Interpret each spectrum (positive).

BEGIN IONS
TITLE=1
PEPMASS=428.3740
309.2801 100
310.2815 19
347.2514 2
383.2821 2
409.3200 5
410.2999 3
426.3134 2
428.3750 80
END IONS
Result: Ranked ion formulas (unconfirmed): C25H50NO4+ 0.22. It comes off at 21.0 min.

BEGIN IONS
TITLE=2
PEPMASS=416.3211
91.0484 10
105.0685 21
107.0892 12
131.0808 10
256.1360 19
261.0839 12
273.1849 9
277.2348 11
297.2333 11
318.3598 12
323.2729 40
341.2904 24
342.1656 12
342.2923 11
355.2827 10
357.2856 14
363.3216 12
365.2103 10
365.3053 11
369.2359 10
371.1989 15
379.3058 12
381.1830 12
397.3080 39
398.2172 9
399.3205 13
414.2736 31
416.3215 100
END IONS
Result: Low-mass fragments fit 131.0808 C5H11N2O2+. It comes off at 20.7 min.

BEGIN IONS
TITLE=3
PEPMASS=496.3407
104.1071 40 C5H14NO+
118.0629 8
124.9956 18
264.1278 7
265.1340 55
266.1302 24
277.2312 11
287.1508 7
290.1564 7
305.1962 10
313.1371 8
315.1512 13
320.2425 8
322.1856 9
331.2119 9
335.2004 10 C16H32O5P+
381.1746 8
395.3297 8 C21H48O4P+
410.2195 8
438.2599 100 C20H41NO7P+ (loss of C4H10)
439.2632 42
440.2593 10
449.1754 8
449.2909 9
462.2907 9
478.3264 49 C24H49NO6P+ (loss of H2O)
479.3304 18
494.3229 50
END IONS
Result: Ion formula probably C24H51NO7P+. This spectrum alone may not be enough to confirm it. It comes off at 22.4 min.

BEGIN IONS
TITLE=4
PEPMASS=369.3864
324.3285 45 C21H42NO+ (loss of C2H7N)
325.3333 10
367.2446 2
369.3873 100 C23H49N2O+ (precursor)
END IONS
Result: Likely Stearamidopropyl dimethylamine, CCCCCCCCCCCCCCCCCC(=O)NCCCN(C)C or a close isomer (C23H48N2O, [M+H]+). Likely class: Fatty Acyls. It comes off at 21.8 min.
Structure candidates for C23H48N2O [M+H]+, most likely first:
Stearamidopropyl dimethylamine, CCCCCCCCCCCCCCCCCC(=O)NCCCN(C)C, p=0.80
something else, p=0.20

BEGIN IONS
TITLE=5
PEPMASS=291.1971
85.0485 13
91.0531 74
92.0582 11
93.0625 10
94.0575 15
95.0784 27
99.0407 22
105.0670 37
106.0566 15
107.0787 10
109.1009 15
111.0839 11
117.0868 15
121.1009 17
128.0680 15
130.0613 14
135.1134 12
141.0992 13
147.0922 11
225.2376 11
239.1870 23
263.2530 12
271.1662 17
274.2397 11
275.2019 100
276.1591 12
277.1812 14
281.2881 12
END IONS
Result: Low-mass fragments fit 121.1009 C9H13+, 109.1009 C8H13+. It comes off at 22.1 min.

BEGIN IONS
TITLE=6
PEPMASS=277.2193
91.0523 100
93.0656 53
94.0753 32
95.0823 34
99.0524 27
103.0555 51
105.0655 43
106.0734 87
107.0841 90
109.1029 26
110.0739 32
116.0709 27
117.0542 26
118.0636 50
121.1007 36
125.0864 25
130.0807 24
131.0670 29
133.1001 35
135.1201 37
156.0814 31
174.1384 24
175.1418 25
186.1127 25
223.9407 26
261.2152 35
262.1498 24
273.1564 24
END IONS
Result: Ion formula probably C18H29O2+. Much of the strong signal is not assigned to this ion. It comes off at 21.3 min.

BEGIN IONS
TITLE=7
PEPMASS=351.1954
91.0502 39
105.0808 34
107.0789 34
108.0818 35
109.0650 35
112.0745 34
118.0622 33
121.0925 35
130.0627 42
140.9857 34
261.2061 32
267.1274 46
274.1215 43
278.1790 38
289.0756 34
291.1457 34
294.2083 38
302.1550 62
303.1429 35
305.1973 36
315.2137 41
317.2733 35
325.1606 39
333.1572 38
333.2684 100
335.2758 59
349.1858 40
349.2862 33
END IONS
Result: Low-mass fragments fit 108.0818 C7H10N+. It comes off at 21.2 min.

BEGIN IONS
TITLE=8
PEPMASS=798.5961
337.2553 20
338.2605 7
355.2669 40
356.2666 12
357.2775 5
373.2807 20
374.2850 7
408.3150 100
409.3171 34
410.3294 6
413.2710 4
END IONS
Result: The ion is C48H80NO8+. This ion alone may not settle the call. Much of the strong signal is not assigned to this ion. It comes off at 20.6 min.

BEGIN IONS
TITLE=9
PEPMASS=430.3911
311.2967 100 C20H39O2+
312.2992 16
430.3931 85 C25H52NO4+ (precursor)
END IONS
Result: [M]+ of C25H52NO4; a weak lead is bis(2-hydroxyethyl)-methyl-(2-octadecanoyloxyethyl)azanium, CCCCCCCCCCCCCCCCCC(=O)OCC[N+](C)(CCO)CCO or something close to it. It comes off at 22.5 min.
Structure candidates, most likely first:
bis(2-hydroxyethyl)-methyl-(2-octadecanoyloxyethyl)azanium, CCCCCCCCCCCCCCCCCC(=O)OCC[N+](C)(CCO)CCO as [M]+, p=0.62
2-(2-prop-2-enoxyethoxy)ethyl octadecanoate, C=CCOCCOCCOC(=O)CCCCCCCCCCCCCCCCC as [M+NH4]+, p=0.04
2-[2-[2-(methylamino)ethoxy]ethoxy]ethyl octadecanoate, CCCCCCCCCCCCCCCCCC(=O)OCCOCCOCCNC as [M+H]+, p=0.03
something else, p=0.31

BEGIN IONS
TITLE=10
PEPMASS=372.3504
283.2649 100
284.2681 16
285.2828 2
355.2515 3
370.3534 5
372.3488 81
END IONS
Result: Ranked ion formulas (unconfirmed): C22H46NO3+ 0.43. It comes off at 21.0 min.

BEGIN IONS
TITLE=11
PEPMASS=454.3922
95.0818 2
105.0743 3
107.0860 3
109.1048 3
119.0855 3
365.3233 100 C27H41+ (loss of H11NO4)
366.3264 21
367.3300 3
381.3136 3
383.3341 76 C27H43O+ (loss of H9NO3)
384.3354 20
385.3368 2
399.3261 2
401.3462 11
402.3466 3
417.3377 4
END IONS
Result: [M+NH4]+ of C27H48O4; a weak lead is 5beta-cholestane-3alpha,7alpha,12alpha,26-tetrol, CC(CO)CCCC(C)C1CCC2C3C(O)CC4CC(O)CCC4(C)C3CC(O)C12C or something close to it. It comes off at 21.1 min.
Structure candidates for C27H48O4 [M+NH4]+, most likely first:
Cholestane-3,7,12,25-tetrol, CC(CCCC(C)(C)O)C1CCC2C3C(O)CC4CC(O)CCC4(C)C3CC(O)C12C, p=0.08
5beta-Cholestane-3alpha,7alpha,12alpha,23-tetrol, CC(C)CC(O)CC(C)C1CCC2C3C(O)CC4CC(O)CCC4(C)C3CC(O)C12C, p=0.05
5beta-cholestane-3alpha,7alpha,12alpha,24-tetrol, CC(C)C(O)CCC(C)C1CCC2C3C(O)CC4CC(O)CCC4(C)C3CC(O)C12C, p=0.04
5beta-cholestane-3alpha,7alpha,12alpha,26-tetrol, CC(CO)CCCC(C)C1CCC2C3C(O)CC4CC(O)CCC4(C)C3CC(O)C12C, p=0.03
something else, p=0.80

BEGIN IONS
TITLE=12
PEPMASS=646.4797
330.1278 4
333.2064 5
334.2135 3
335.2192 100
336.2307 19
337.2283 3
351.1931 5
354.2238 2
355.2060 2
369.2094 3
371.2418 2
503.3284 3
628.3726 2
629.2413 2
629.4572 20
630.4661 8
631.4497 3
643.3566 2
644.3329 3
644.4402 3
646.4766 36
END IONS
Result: Ranked ion formulas (unconfirmed): C37H64N3O6+ 0.23. It comes off at 21.5 min.

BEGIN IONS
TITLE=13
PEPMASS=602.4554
101.0560 10
277.1495 6
289.2664 6 C19H33N2+
291.2161 7 C15H31O5+
309.1862 6 C21H25O2+
327.1962 7 C21H27O3+
335.2212 14 C20H31O4+
351.2132 9
353.2299 9
356.2882 6
360.1854 5
372.2932 8
415.2869 6 C26H39O4+
416.2589 5
419.2576 5 C23H35N2O5+
425.3353 7 C24H45N2O4+
459.2862 24 C26H39N2O5+
460.2743 6
476.2800 7
541.4295 5
547.2778 9
585.1559 10
585.4263 100 C35H57N2O5+ (loss of NH3)
586.4375 41 C35H58N2O5+•
587.4485 11
600.2938 7
600.4090 6
602.4500 85 C35H60N3O5+ (precursor)
END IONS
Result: Ion formula probably C35H60N3O5+. It comes off at 21.5 min.

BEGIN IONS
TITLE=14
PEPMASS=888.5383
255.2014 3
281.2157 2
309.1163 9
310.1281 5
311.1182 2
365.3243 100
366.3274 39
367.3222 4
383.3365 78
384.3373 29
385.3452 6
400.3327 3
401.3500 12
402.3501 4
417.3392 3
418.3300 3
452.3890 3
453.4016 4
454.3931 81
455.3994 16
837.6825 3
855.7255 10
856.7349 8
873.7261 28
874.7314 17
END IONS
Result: Ion formula probably C45H78NO16+. It comes off at 21.1 min.

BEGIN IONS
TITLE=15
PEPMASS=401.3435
93.0739 4
95.0834 6
105.0725 10
107.0822 10
109.0987 5
110.0630 8
119.0819 7
133.0957 5
255.2149 5
256.2150 4
273.2207 21 C19H29O+
274.2435 5
283.2615 100 C18H35O2+
284.2722 14
289.2341 3
294.2210 4
325.2228 4
337.2070 4
347.2725 8
365.2330 11
367.1059 5
367.2285 6
382.3251 6
383.2081 6
383.3368 73
384.3349 21
399.3226 10
401.3439 48 C27H45O2+ (precursor)
END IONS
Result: Ion formula probably C27H45O2+. Likely class: Steroids and steroid derivatives. It comes off at 20.6 min.
Structure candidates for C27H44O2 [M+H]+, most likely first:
alfacalcidol, C=C1C(=CC=C2CCCC3(C)C2CCC3C(C)CCCC(C)C)CC(O)CC1O, p=0.33
cholesta-5,7-dien-3beta,25-diol, CC(CCCC(C)(C)O)C1CCC2C3=CC=C4CC(O)CCC4(C)C3CCC21C, p=0.05
CC(C)CCCC(C)C1CCC2C3=C(C(=O)CC21C)C1(C)CCC(O)CC1CC3, p=0.04
something else, p=0.58

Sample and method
Acquired on: micrOTOF-Q II
Preparation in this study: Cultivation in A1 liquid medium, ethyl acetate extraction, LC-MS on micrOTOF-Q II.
Medium: A1 liquid medium
Run type: medium control
Material: culture extract
Extract: ethyl acetate
Dataset: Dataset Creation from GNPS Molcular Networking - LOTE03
